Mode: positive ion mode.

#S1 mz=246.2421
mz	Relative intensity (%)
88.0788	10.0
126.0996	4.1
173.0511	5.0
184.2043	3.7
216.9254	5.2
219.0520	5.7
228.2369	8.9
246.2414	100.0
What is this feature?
Ion formula C14H32NO2+; adduct and structure open. A better scan would help confirm this. Retention 235 s.

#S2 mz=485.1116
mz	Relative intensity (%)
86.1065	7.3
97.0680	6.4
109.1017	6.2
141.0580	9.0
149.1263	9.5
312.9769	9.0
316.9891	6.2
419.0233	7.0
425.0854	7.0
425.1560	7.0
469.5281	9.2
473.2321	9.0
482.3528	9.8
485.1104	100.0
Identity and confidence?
Tentative composition C23H21F3N2NaO3S+. Another ion of the same compound would help confirm this. Retention 411 s.

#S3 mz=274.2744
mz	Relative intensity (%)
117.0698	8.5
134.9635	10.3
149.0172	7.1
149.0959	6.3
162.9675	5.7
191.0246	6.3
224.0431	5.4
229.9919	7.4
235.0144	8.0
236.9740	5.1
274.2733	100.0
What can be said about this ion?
Tentative composition C16H36NO2+. Retention 273 s.

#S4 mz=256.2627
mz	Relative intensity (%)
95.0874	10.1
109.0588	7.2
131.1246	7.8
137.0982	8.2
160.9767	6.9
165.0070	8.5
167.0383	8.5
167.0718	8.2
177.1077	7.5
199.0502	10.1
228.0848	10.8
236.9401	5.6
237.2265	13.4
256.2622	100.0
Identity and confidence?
Tentative composition C16H34NO+. A better scan would help confirm this. Retention 415 s.

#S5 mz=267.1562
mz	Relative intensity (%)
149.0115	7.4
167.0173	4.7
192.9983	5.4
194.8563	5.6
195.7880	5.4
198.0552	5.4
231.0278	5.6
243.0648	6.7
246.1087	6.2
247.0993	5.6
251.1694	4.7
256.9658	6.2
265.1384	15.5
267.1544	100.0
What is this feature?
No formula scored well. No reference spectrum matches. Retention 31 s.

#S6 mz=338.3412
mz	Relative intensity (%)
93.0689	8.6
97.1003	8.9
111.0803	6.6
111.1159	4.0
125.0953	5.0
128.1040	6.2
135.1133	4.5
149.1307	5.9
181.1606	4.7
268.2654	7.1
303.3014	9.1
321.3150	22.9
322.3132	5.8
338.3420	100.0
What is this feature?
Ion formula C22H44NO+; adduct and structure open. Retention 493 s.

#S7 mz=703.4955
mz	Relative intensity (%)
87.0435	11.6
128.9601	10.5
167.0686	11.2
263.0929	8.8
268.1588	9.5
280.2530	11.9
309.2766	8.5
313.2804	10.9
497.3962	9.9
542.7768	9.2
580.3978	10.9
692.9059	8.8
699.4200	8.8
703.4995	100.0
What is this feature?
Tentative composition C36H72NaO11+. A better scan would help confirm this. Retention 474 s.

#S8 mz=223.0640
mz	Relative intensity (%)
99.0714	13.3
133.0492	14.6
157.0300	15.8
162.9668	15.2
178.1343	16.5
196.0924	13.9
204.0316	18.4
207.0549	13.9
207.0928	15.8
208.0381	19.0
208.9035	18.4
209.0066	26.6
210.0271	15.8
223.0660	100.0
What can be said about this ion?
Likely siloxane background ion. A better scan would help confirm this. Confidence 0.93. Retention 255 s.

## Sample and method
Sample metadata: blank injection
